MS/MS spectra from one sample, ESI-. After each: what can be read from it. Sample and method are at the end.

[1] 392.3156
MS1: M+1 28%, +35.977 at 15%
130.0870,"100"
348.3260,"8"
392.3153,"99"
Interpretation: Likely the lipid FA 18:2 amide of leucine (C24H43NO3, [M-H]-). Elutes at 6.7 min. Collision energy 30.
Peak formulas, by exact mass: 130.0870 C6H12NO2- | 348.3260 C23H42NO- (CO2 lost) | 392.3153 precursor

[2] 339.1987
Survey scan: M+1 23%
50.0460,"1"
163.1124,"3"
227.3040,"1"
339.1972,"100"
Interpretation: Tentative composition C19H31O3S-. This scan alone may not settle the call. Elutes at 6.7 min. Collision energy 30.
Peak formulas, by exact mass: 163.1124 C11H15O- (C8H16O2S lost) | 339.1972 precursor

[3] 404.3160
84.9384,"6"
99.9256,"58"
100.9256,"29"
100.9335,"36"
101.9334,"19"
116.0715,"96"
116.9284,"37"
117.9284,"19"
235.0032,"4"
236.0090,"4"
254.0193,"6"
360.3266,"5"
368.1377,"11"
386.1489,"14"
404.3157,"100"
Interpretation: Tentative composition C25H42NO3-. The spectrum may be mixed. Elutes at 6.7 min. Collision energy 30.

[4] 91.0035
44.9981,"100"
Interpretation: The ion is C2H3O4-. This scan alone may not settle the call. Elutes at 6.8 min. Collision energy 30.
Peak formulas, by exact mass: 44.9981 CHO2- (CH2O2 lost)

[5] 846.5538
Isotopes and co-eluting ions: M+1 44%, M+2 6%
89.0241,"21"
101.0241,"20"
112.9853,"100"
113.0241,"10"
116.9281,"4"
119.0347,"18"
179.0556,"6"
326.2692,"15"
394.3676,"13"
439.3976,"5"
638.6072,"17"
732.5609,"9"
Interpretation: Unknown. Elutes at 6.8 min. Collision energy 30.

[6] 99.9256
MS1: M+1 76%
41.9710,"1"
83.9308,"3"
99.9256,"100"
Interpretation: Likely inorganic or metal-containing ion. This scan alone may not settle the call. Elutes at 6.8 min. Collision energy 30.

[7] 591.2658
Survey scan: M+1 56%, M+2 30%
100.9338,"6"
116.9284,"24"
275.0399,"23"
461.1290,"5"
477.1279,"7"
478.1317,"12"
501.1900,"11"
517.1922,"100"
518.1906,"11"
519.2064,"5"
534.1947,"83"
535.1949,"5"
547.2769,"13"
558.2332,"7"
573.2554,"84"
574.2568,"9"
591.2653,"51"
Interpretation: Tentative formulas, best first: C28H39N4O10-, score 0.34. Neutral losses: H2O to 573.2554, CO2 to 547.2769. Elutes at 6.8 min. Collision energy 30.

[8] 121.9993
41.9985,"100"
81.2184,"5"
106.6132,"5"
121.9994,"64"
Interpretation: Tentative composition C4N3O2-. This scan alone may not settle the call. Elutes at 6.8 min. Collision energy 30.

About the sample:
Organism: Mus musculus
Mass spectrometer: Thermo Orbitrap Exploris 120
Material: ileal contents
Dose: 12 mg/kg
Strain: C57BL/6J
Extract: 80% methanol-water
Treatment: sodium fluoride (gavage)
Time: 8 weeks
Study: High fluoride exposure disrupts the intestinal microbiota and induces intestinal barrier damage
